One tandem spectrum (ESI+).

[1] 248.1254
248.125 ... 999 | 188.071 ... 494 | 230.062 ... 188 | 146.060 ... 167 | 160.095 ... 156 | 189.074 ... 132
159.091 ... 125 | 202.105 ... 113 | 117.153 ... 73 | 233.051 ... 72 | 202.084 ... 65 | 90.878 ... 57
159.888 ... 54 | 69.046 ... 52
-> Ion formula C12H19NNaO3+; adduct and structure open. This ion alone may not settle the call. Observed at 917 s.

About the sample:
Organism or sample type: Streptomyces coelicolor
Mass spectrometer: Diones UltiMate 3000
Preparation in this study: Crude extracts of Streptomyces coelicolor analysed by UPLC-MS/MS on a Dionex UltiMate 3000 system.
Data set: Streptomyces data August 2019
Repository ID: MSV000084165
